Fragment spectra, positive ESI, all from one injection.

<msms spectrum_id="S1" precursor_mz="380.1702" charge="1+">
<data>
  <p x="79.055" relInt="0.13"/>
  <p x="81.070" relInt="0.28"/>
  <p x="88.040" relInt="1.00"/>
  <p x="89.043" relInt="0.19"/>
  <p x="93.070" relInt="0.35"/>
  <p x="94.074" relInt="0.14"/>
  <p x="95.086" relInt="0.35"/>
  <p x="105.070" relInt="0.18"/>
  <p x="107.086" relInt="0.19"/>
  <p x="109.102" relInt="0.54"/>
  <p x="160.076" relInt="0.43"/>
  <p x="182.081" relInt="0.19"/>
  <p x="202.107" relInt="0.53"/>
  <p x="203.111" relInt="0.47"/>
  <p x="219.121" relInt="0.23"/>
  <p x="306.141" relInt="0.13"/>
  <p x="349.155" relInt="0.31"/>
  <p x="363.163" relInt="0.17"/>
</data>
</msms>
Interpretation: Likely formula C19H25NO7 ([M+H]+, ion C19H26NO7+). This scan alone may not settle the call. RT 12.4 min.
Fragment ions: 202.107 C9H16NO4+ (C10H10O3 lost) | 182.081 C9H12NO3+ (C10H14O4 lost) | 160.076 C10H10NO+ | 109.102 C8H13+ | 107.086 C8H11+ | 105.070 C8H9+ | 95.086 C7H11+ | 93.070 C7H9+ | 88.040 C3H6NO2+ | 81.070 C6H9+ | 79.055 C6H7+

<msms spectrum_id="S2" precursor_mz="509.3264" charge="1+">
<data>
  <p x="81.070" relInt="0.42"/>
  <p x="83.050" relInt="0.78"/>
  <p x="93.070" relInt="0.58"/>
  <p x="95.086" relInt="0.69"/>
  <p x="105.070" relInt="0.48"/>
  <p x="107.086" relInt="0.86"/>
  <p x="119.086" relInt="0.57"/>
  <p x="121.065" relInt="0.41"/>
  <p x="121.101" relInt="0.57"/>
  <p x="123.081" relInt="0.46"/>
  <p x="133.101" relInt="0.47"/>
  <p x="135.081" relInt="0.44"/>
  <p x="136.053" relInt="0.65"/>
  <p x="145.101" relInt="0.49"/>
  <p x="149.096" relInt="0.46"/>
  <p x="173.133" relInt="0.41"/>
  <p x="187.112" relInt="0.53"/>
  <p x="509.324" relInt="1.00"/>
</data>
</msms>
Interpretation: Tentative composition C32H45O5+. RT 12.1 min.
Fragment ions: 509.324 C32H45O5+ (precursor) | 187.112 C13H15O+ | 173.133 C13H17+ | 149.096 C10H13O+ | 145.101 C11H13+ | 136.053 C8H8O2+• | 135.081 C9H11O+ | 133.101 C10H13+ | 123.081 C8H11O+ | 121.101 C9H13+ | 121.065 C8H9O+ | 119.086 C9H11+ | 107.086 C8H11+ | 105.070 C8H9+ | 95.086 C7H11+ | 93.070 C7H9+ | 83.050 C5H7O+ | 81.070 C6H9+

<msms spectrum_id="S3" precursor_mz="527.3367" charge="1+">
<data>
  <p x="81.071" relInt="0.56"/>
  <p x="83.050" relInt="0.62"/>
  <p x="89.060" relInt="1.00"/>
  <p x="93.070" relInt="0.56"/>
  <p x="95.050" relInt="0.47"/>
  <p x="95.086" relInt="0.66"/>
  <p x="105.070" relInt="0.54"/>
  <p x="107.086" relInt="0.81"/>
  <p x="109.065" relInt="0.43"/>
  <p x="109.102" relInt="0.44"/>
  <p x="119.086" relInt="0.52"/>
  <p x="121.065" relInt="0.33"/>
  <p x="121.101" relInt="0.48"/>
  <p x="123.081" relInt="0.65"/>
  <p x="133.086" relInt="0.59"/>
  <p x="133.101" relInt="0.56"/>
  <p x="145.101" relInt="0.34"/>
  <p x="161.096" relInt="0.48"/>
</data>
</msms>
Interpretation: Tentative composition C32H47O6+. This scan alone may not settle the call. RT 12.2 min.
Fragment ions: 161.096 C11H13O+ | 145.101 C11H13+ | 133.101 C10H13+ | 123.081 C8H11O+ | 121.101 C9H13+ | 121.065 C8H9O+ | 119.086 C9H11+ | 109.102 C8H13+ | 109.065 C7H9O+ | 107.086 C8H11+ | 105.070 C8H9+ | 95.086 C7H11+ | 95.050 C6H7O+ | 93.070 C7H9+ | 83.050 C5H7O+ | 81.071 C6H9+

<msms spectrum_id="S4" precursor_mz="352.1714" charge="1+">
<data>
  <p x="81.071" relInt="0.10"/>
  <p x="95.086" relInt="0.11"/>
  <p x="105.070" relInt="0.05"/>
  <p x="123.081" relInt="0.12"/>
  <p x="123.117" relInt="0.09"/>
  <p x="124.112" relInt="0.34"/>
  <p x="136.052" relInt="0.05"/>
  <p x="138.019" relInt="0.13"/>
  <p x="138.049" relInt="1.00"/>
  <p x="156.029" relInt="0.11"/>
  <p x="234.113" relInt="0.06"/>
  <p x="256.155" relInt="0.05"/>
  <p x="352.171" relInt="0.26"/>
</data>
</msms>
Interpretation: Fragments with one fitting formula: 156.029 C6H6NO4+, 124.112 C8H14N+, 123.117 C9H15+, 123.081 C8H11O+, 95.086 C7H11+, 81.071 C6H9+. RT 12.2 min.

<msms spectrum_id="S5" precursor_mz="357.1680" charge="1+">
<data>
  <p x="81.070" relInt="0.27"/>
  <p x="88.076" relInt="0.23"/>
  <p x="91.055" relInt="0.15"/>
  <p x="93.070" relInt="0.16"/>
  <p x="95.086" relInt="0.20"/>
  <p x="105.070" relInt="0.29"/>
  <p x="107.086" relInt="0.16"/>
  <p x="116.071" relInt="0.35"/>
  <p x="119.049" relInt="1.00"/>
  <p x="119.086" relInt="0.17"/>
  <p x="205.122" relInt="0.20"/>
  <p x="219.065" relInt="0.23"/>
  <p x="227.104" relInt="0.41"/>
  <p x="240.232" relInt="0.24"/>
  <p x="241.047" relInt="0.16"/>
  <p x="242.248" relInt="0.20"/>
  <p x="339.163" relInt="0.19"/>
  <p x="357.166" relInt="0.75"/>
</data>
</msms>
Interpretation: Fragments with one fitting formula: 119.086 C9H11+, 116.071 C5H10NO2+, 107.086 C8H11+, 105.070 C8H9+, 95.086 C7H11+, 93.070 C7H9+, 91.055 C7H7+, 88.076 C4H10NO+, 81.070 C6H9+. RT 12.0 min.

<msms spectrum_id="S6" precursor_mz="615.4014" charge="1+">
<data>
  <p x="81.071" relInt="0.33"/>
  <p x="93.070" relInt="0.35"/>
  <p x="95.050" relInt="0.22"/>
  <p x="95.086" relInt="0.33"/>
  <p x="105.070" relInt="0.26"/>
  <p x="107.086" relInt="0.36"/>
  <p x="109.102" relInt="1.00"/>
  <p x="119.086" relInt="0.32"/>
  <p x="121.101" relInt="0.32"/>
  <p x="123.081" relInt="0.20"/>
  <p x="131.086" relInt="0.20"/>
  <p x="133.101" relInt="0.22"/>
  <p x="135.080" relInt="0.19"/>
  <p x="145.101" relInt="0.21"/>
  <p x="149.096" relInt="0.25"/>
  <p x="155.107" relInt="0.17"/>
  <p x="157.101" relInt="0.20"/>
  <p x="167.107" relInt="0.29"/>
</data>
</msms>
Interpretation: Tentative composition C40H55O5+. Class: Prenol lipids. RT 11.9 min.
Fragment ions: 167.107 C10H15O2+ | 157.101 C12H13+ | 155.107 C9H15O2+ | 149.096 C10H13O+ | 145.101 C11H13+ | 135.080 C9H11O+ | 133.101 C10H13+ | 131.086 C10H11+ | 123.081 C8H11O+ | 121.101 C9H13+ | 119.086 C9H11+ | 109.102 C8H13+ | 107.086 C8H11+ | 105.070 C8H9+ | 95.086 C7H11+ | 95.050 C6H7O+ | 93.070 C7H9+ | 81.071 C6H9+

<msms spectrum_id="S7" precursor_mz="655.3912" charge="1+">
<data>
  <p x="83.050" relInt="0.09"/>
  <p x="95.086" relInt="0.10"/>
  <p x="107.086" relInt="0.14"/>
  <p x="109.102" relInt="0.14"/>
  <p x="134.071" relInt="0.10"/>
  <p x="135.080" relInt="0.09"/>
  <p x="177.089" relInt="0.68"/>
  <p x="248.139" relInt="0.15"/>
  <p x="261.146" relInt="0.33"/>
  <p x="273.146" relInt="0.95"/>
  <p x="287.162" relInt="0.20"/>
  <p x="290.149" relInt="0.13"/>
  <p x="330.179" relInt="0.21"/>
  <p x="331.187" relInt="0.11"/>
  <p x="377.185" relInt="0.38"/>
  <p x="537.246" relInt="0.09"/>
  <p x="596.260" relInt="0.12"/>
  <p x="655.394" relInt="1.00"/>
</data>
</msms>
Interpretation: Fragments with one fitting formula: 135.080 C9H11O+, 109.102 C8H13+, 107.086 C8H11+, 95.086 C7H11+, 83.050 C5H7O+. RT 12.6 min.

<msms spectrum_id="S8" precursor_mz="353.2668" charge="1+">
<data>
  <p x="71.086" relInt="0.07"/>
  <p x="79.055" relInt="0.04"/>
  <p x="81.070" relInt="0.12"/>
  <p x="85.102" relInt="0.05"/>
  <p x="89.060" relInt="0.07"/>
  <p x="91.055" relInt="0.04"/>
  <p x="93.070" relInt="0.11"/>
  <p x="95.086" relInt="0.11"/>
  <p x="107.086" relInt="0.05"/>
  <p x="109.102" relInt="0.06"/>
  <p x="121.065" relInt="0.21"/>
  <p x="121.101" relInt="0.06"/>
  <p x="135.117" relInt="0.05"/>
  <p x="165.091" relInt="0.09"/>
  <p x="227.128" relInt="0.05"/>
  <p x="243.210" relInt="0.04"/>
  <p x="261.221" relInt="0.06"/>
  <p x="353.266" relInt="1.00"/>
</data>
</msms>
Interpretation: Fragments with one fitting formula: 135.117 C10H15+, 121.101 C9H13+, 121.065 C8H9O+, 109.102 C8H13+, 107.086 C8H11+, 95.086 C7H11+, 93.070 C7H9+, 91.055 C7H7+, 89.060 C4H9O2+, 85.102 C6H13+, 81.070 C6H9+, 79.055 C6H7+. Commonly read as 91.055 (benzyl or tropylium), 89.060 (polyethylene glycol unit), though other structures fit. RT 12.9 min.

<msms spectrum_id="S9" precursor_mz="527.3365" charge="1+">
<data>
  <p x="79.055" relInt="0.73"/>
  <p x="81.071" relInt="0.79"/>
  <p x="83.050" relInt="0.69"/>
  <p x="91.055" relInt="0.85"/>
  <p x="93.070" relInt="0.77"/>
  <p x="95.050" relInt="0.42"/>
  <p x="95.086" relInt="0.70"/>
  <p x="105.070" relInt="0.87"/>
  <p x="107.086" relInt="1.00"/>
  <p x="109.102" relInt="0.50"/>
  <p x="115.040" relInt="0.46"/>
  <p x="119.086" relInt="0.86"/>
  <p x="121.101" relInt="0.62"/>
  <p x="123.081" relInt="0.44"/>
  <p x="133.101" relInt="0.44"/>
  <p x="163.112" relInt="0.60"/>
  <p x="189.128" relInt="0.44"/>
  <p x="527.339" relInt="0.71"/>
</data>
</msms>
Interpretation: Fragments with one fitting formula: 163.112 C11H15O+, 133.101 C10H13+, 123.081 C8H11O+, 121.101 C9H13+, 119.086 C9H11+, 115.040 C5H7O3+, 109.102 C8H13+, 107.086 C8H11+, 105.070 C8H9+, 95.086 C7H11+, 95.050 C6H7O+, 93.070 C7H9+, 91.055 C7H7+, 83.050 C5H7O+. Commonly read as 91.055 (benzyl or tropylium), though other structures fit. RT 12.0 min.

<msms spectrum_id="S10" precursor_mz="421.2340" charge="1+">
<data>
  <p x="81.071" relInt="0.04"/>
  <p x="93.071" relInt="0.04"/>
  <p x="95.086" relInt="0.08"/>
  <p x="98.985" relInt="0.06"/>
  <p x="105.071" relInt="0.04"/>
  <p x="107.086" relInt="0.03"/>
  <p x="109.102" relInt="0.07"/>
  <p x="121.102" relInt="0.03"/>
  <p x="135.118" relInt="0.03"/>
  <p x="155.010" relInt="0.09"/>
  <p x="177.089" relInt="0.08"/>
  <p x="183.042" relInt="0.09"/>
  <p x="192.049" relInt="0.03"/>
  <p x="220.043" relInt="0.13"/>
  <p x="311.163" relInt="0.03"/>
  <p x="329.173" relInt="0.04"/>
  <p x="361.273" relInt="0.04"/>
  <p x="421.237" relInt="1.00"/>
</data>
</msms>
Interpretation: Fragments with one fitting formula: 135.118 C10H15+, 109.102 C8H13+, 107.086 C8H11+, 105.071 C8H9+, 95.086 C7H11+. RT 12.5 min.

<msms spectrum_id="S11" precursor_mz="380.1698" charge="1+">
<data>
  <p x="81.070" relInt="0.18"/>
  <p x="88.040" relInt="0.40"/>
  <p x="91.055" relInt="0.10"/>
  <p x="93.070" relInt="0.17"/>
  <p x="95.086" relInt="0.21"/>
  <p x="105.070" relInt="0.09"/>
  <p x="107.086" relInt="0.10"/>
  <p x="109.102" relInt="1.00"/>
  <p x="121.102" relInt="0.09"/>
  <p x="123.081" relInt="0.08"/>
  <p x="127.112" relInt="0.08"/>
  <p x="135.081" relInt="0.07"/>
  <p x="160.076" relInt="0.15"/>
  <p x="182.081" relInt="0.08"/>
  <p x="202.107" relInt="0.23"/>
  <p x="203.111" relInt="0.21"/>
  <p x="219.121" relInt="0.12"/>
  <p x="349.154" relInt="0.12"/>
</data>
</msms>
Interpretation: Likely formula C19H25NO7 ([M+H]+, ion C19H26NO7+). This scan alone may not settle the call. RT 12.5 min.
Fragment ions: 202.107 C9H16NO4+ (C10H10O3 lost) | 182.081 C9H12NO3+ (C10H14O4 lost) | 160.076 C10H10NO+ | 135.081 C9H11O+ | 127.112 C8H15O+ | 123.081 C8H11O+ | 121.102 C9H13+ | 109.102 C8H13+ | 107.086 C8H11+ | 105.070 C8H9+ | 95.086 C7H11+ | 93.070 C7H9+ | 91.055 C7H7+ | 88.040 C3H6NO2+ | 81.070 C6H9+

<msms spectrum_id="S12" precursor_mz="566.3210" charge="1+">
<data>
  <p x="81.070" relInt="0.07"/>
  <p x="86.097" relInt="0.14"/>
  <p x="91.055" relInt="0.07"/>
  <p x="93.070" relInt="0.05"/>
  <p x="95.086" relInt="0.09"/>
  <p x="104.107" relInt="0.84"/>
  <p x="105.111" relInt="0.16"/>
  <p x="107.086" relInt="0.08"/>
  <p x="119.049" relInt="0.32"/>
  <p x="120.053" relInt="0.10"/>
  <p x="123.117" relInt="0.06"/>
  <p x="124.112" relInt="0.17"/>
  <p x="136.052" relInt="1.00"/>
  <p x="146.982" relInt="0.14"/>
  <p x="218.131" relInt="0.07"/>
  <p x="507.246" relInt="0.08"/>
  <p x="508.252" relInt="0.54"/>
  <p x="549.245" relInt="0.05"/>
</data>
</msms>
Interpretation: A weak lead: LPC 20:4, C28H50NO7P, [M+Na]+. This ion alone may not settle the call. RT 12.2 min.
Fragment ions: 146.982 C2H5NaO4P+ | 124.112 C8H14N+ | 123.117 C9H15+ | 119.049 C8H7O+ | 107.086 C8H11+ | 104.107 C5H14NO+ | 95.086 C7H11+ | 93.070 C7H9+ | 91.055 C7H7+ | 86.097 C5H12N+ | 81.070 C6H9+

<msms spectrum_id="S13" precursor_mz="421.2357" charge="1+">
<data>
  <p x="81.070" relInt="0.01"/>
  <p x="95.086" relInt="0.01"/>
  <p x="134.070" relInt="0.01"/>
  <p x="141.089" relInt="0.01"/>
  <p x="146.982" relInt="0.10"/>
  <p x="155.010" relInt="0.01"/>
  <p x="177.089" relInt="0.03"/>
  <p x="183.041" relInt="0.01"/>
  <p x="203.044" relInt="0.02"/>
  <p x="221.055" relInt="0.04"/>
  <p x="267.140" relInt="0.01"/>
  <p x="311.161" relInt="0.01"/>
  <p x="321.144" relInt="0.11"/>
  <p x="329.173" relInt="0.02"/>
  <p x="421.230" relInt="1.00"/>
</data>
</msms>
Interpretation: Fragments with one fitting formula: 95.086 C7H11+, 81.070 C6H9+. RT 12.4 min.

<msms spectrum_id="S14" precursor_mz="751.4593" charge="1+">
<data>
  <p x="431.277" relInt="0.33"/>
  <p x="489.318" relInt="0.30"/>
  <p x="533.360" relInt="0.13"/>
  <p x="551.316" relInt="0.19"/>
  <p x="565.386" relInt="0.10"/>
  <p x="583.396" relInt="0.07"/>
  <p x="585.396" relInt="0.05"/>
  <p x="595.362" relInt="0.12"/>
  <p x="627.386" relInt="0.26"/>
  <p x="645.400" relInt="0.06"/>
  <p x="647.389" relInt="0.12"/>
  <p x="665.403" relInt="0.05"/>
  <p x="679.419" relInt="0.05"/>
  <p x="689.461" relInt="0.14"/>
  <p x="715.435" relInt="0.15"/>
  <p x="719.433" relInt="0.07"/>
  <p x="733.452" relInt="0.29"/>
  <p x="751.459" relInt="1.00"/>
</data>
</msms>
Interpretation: Tentative composition C39H68NaO12+. RT 11.9 min.

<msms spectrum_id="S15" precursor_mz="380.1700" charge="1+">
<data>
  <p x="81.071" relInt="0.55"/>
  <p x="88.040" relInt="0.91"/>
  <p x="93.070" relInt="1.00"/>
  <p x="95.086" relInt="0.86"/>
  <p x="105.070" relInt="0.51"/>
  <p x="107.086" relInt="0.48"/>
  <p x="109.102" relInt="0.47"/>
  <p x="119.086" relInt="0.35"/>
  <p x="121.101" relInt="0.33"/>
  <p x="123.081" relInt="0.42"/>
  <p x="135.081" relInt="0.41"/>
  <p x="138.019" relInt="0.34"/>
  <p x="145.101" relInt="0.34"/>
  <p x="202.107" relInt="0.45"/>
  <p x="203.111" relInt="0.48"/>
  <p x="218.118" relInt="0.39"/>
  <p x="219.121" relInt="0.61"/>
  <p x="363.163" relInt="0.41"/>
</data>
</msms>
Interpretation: Likely formula C19H25NO7 ([M+H]+, ion C19H26NO7+). This scan alone may not settle the call. RT 12.2 min.
Fragment ions: 218.118 C13H16NO2+ (C6H10O5 lost) | 202.107 C9H16NO4+ (C10H10O3 lost) | 145.101 C11H13+ | 138.019 C6H4NO3+ | 135.081 C9H11O+ | 123.081 C8H11O+ | 121.101 C9H13+ | 119.086 C9H11+ | 109.102 C8H13+ | 107.086 C8H11+ | 105.070 C8H9+ | 95.086 C7H11+ | 93.070 C7H9+ | 88.040 C3H6NO2+ | 81.071 C6H9+

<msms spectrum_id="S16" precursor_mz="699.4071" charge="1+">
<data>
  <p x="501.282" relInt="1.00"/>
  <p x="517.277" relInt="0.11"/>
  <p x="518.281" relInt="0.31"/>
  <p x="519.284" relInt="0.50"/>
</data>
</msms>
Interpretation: Likely formula C38H60O10 ([M+Na]+, ion C38H60NaO10+). RT 12.3 min.
Fragment ions: 517.277 C27H42NaO8+ (C11H18O2 lost) | 501.282 C27H42NaO7+ (C11H18O3 lost)

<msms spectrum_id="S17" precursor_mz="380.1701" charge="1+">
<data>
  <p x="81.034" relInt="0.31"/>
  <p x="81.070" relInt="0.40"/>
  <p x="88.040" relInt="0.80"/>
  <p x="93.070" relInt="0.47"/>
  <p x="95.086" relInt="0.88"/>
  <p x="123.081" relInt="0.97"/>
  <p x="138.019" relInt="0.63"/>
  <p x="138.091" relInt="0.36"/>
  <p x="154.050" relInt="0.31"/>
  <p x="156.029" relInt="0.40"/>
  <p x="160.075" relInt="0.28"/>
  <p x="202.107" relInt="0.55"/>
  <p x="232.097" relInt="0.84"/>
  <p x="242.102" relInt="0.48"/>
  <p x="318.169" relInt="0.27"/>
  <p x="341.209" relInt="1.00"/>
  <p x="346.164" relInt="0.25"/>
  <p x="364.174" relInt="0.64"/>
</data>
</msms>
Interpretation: Likely formula C19H25NO7 ([M+H]+, ion C19H26NO7+). RT 12.4 min.
Fragment ions: 242.102 C11H16NO5+ (C8H10O2 lost) | 232.097 C13H14NO3+ (C6H12O4 lost) | 202.107 C9H16NO4+ (C10H10O3 lost) | 160.075 C10H10NO+ | 156.029 C6H6NO4+ | 154.050 C7H8NO3+ | 138.091 C8H12NO+ | 138.019 C6H4NO3+ | 123.081 C8H11O+ | 95.086 C7H11+ | 93.070 C7H9+ | 88.040 C3H6NO2+ | 81.070 C6H9+ | 81.034 C5H5O+

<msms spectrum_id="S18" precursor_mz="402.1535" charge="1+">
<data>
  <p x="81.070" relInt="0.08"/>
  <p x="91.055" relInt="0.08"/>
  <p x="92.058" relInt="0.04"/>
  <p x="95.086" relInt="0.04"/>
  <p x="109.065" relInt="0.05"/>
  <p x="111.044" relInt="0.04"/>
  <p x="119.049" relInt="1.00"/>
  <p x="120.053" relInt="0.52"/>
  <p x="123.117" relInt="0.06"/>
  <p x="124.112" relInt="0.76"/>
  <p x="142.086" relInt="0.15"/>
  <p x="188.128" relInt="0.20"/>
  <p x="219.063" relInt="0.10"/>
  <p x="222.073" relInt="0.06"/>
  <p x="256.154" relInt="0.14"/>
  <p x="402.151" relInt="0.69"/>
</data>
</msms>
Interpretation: Fragments with one fitting formula: 142.086 C7H12NO2+, 124.112 C8H14N+, 123.117 C9H15+, 109.065 C7H9O+, 91.055 C7H7+, 81.070 C6H9+. RT 12.2 min.

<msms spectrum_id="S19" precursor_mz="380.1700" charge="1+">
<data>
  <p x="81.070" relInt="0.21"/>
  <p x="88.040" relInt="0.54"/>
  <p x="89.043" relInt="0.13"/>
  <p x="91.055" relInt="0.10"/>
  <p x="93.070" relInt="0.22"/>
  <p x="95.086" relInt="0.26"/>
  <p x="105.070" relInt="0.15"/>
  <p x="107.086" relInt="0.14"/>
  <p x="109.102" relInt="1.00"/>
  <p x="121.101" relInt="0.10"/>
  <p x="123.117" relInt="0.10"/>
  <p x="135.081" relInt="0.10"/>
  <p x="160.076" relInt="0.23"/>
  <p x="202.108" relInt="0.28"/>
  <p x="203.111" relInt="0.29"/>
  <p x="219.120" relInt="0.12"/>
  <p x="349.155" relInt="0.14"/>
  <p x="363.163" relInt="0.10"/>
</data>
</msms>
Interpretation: Likely formula C19H25NO7 ([M+H]+, ion C19H26NO7+). This scan alone may not settle the call. RT 12.5 min.
Fragment ions: 202.108 C9H16NO4+ (C10H10O3 lost) | 160.076 C10H10NO+ | 135.081 C9H11O+ | 123.117 C9H15+ | 121.101 C9H13+ | 109.102 C8H13+ | 107.086 C8H11+ | 105.070 C8H9+ | 95.086 C7H11+ | 93.070 C7H9+ | 91.055 C7H7+ | 88.040 C3H6NO2+ | 81.070 C6H9+

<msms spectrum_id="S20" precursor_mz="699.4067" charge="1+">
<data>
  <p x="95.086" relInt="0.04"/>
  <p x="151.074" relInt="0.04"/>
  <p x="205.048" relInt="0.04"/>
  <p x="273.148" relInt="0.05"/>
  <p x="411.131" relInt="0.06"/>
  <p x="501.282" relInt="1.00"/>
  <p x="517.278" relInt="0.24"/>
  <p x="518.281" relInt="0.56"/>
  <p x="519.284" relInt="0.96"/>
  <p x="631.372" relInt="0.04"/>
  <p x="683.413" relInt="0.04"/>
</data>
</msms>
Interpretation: Likely formula C38H60O10 ([M+Na]+, ion C38H60NaO10+). RT 12.4 min.

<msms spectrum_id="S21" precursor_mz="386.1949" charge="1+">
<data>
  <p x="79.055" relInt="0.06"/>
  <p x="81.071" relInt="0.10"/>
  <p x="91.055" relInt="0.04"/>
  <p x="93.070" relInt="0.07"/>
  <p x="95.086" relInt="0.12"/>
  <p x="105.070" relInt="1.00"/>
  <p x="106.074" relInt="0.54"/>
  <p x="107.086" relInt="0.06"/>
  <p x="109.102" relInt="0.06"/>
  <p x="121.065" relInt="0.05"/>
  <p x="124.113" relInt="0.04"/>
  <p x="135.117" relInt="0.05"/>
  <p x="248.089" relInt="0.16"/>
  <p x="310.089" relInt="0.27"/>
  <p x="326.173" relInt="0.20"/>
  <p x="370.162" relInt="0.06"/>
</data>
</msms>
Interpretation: Fragments with one fitting formula: 109.102 C8H13+, 107.086 C8H11+, 105.070 C8H9+, 95.086 C7H11+, 93.070 C7H9+, 81.071 C6H9+, 79.055 C6H7+. RT 11.8 min.

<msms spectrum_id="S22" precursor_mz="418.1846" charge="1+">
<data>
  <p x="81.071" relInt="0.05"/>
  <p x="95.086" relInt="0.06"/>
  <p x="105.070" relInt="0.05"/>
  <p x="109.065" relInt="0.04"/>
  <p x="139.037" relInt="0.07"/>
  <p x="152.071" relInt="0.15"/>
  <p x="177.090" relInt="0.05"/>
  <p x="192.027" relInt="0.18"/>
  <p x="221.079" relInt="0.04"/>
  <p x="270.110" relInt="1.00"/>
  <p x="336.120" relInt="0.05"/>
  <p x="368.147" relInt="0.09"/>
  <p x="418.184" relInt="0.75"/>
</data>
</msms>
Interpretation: Likely formula C20H29NO7 ([M+Na]+, ion C20H29NNaO7+). RT 12.0 min.
Fragment ions: 418.184 C20H29NNaO7+ (precursor) | 270.110 C14H17NNaO3+ (C6H12O4 lost) | 221.079 C10H14NaO4+ (C10H15NO3 lost) | 192.027 C7H7NNaO4+ | 177.090 C9H14NaO2+ | 152.071 C8H10NO2+ | 139.037 C5H8NaO3+ | 109.065 C7H9O+ | 105.070 C8H9+ | 95.086 C7H11+ | 81.071 C6H9+

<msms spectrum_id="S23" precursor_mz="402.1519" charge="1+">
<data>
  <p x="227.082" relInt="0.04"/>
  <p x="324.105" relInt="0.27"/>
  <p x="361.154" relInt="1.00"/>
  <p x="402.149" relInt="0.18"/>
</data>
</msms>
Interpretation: Likely formula C19H25NO7 ([M+Na]+, ion C19H25NNaO7+). This ion alone may not settle the call. RT 12.3 min.
Fragment ions: 402.149 C19H25NNaO7+ (precursor) | 361.154 C19H23NO6+• | 324.105 C13H19NNaO7+ (C6H6 lost)

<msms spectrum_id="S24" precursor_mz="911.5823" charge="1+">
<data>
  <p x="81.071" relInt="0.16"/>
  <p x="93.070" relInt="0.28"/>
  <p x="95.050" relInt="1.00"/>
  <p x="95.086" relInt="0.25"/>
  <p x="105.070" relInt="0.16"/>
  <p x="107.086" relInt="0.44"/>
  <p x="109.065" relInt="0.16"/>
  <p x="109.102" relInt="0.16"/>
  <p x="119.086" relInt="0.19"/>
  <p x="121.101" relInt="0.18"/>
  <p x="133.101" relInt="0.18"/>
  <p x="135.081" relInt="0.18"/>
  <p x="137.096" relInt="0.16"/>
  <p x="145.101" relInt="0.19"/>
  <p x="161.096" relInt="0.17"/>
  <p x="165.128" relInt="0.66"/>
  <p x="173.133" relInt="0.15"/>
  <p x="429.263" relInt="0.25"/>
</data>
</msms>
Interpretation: Fragments with one fitting formula: 173.133 C13H17+, 165.128 C11H17O+, 145.101 C11H13+, 137.096 C9H13O+, 135.081 C9H11O+, 133.101 C10H13+, 121.101 C9H13+, 119.086 C9H11+, 109.102 C8H13+, 109.065 C7H9O+, 107.086 C8H11+, 105.070 C8H9+, 95.086 C7H11+, 95.050 C6H7O+, 93.070 C7H9+, 81.071 C6H9+. RT 12.6 min.

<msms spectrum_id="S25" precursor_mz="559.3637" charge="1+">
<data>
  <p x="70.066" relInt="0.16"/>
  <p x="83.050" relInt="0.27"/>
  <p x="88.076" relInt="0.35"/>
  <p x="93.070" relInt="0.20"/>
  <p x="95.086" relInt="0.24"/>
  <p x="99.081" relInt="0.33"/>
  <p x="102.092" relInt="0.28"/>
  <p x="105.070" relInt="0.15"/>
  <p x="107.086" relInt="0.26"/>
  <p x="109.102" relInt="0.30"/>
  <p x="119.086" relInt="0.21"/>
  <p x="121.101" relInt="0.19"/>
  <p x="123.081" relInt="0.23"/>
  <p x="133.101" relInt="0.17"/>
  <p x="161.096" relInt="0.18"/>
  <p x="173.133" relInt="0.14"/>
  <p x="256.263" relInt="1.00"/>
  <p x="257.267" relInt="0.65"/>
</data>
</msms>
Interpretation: Fragments with one fitting formula: 173.133 C13H17+, 133.101 C10H13+, 123.081 C8H11O+, 121.101 C9H13+, 119.086 C9H11+, 109.102 C8H13+, 107.086 C8H11+, 105.070 C8H9+, 102.092 C5H12NO+, 99.081 C6H11O+, 95.086 C7H11+, 93.070 C7H9+, 88.076 C4H10NO+, 83.050 C5H7O+. RT 12.3 min.

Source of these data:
The study covers: Fungi, Bacteria, Eukaryota
Preparation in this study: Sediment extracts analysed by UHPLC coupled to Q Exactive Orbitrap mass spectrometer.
This injection: method: UHPLC Q Exactive Orbitrap; material: ocean sediment
Dataset: Ocean Sediments
